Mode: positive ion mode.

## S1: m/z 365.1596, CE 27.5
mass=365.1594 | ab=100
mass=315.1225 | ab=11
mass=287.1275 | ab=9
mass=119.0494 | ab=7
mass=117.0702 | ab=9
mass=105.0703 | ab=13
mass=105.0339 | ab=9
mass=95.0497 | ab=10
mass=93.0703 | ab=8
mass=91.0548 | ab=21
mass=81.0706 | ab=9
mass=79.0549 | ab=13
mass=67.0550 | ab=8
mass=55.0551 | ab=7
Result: Likely formula C19H24O7 ([M+H]+, ion C19H25O7+).
Peak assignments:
- 365.1594 C19H25O7+ precursor
- 315.1225 C18H19O5+ (CH6O2 lost)
- 287.1275 C17H19O4+ (C2H6O3 lost)
- 119.0494 C8H7O+
- 117.0702 C9H9+
- 105.0703 C8H9+
- 105.0339 C7H5O+
- 95.0497 C6H7O+
- 93.0703 C7H9+
- 91.0548 C7H7+
- 81.0706 C6H9+
- 79.0549 C6H7+
- 67.0550 C5H7+
- 55.0551 C4H7+

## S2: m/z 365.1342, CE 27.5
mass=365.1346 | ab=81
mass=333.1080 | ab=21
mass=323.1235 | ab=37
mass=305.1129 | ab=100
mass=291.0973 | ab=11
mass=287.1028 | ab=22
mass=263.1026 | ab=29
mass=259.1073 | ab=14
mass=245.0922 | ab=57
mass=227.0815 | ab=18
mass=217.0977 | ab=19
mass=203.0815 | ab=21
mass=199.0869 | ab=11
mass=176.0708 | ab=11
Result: Likely formula C17H20N2O7 ([M+H]+, ion C17H21N2O7+).
Peak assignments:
- 365.1346 C17H21N2O7+ precursor
- 333.1080 C16H17N2O6+ (CH4O lost)
- 323.1235 C15H19N2O6+ (C2H2O lost)
- 305.1129 C15H17N2O5+ (C2H4O2 lost)
- 291.0973 C14H15N2O5+ (C3H6O2 lost)
- 287.1028 C15H15N2O4+ (C2H6O3 lost)
- 263.1026 C13H15N2O4+
- 259.1073 C14H15N2O3+
- 245.0922 C13H13N2O3+
- 227.0815 C13H11N2O2+
- 217.0977 C12H13N2O2+
- 203.0815 C11H11N2O2+
- 199.0869 C12H11N2O+
- 176.0708 C10H10NO2+

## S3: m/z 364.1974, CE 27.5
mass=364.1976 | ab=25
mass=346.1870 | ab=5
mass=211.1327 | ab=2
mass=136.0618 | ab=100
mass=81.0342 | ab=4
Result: Ion formula probably C17H26N5O4+.
Peak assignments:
- 364.1976 C17H26N5O4+ precursor
- 346.1870 C17H24N5O3+ (H2O lost)
- 136.0618 C5H6N5+

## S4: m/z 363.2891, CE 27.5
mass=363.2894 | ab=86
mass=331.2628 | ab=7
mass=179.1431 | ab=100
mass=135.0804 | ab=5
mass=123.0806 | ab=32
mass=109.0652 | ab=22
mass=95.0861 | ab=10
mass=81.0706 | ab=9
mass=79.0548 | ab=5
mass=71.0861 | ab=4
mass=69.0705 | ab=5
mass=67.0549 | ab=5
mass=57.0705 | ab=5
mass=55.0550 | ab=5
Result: Tentatively methyl 11-(3,4-dimethyl-5-pentylfuran-2-yl)undec-10-enoate, CCCCCc1oc(C=CCCCCCCCCC(=O)OC)c(C)c1C or a related isomer (C23H38O3, [M+H]+).
Chance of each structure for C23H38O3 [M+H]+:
- methyl 11-(3,4-dimethyl-5-pentylfuran-2-yl)undec-10-enoate, CCCCCc1oc(C=CCCCCCCCCC(=O)OC)c(C)c1C (57%)
- not listed (43%)
Peak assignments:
- 363.2894 C23H39O3+ precursor
- 331.2628 C22H35O2+ (CH4O lost)
- 179.1431 C12H19O+
- 135.0804 C9H11O+
- 123.0806 C8H11O+
- 109.0652 C7H9O+
- 95.0861 C7H11+
- 81.0706 C6H9+
- 79.0548 C6H7+
- 71.0861 C5H11+
- 69.0705 C5H9+
- 67.0549 C5H7+
- 57.0705 C4H9+
- 55.0550 C4H7+

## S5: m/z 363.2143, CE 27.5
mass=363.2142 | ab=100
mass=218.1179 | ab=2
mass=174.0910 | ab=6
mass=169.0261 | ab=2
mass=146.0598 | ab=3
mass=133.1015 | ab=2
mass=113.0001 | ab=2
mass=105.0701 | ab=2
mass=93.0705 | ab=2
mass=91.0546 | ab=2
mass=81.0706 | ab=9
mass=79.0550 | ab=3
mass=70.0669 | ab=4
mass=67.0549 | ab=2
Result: Fragments with one fitting formula: 174.0910 C11H12NO+, 146.0598 C9H8NO+, 133.1015 C10H13+, 105.0701 C8H9+, 91.0546 C7H7+. Commonly read as 91.0546 (benzyl or tropylium), though other structures fit. No confident formula. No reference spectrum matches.

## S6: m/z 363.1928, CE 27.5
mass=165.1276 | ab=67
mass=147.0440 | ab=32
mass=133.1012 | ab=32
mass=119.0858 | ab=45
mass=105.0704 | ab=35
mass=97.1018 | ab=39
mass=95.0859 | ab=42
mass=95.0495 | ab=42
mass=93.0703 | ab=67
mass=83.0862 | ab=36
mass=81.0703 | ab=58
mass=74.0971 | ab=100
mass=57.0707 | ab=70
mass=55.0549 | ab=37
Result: Ion formula probably C19H32KO4+.
Peak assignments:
- 165.1276 C11H17O+
- 147.0440 C9H7O2+
- 133.1012 C10H13+
- 119.0858 C9H11+
- 105.0704 C8H9+
- 97.1018 C7H13+
- 95.0859 C7H11+
- 95.0495 C6H7O+
- 93.0703 C7H9+
- 83.0862 C6H11+
- 81.0703 C6H9+
- 57.0707 C4H9+
- 55.0549 C4H7+

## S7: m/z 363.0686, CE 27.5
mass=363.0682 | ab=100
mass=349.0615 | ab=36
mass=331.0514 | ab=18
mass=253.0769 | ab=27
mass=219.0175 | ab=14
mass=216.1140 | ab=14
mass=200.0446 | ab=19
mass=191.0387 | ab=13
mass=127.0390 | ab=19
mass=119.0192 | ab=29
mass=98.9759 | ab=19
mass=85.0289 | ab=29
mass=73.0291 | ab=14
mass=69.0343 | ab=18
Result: Fragments with one fitting formula: 127.0390 C6H7O3+, 85.0289 C4H5O2+. No confident formula. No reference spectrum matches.

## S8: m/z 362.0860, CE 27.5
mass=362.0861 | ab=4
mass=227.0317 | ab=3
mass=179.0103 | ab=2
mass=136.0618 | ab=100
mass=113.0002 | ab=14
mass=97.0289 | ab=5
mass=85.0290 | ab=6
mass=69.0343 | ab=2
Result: Likely formula C11H16N5O7P ([M+H]+, ion C11H17N5O7P+).
Chance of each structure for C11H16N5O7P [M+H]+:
- COP(=O)(O)OCC1OC(n2cnc3c(N)ncnc32)C(O)C1O (16%)
- not listed (84%)
Peak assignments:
- 362.0861 C11H17N5O7P+ precursor
- 136.0618 C5H6N5+
- 113.0002 CH6O4P+
- 97.0289 C5H5O2+
- 85.0290 C4H5O2+

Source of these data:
Organism listed for the study: Albizia julibrissin
Instrument: Q Exactive
Study: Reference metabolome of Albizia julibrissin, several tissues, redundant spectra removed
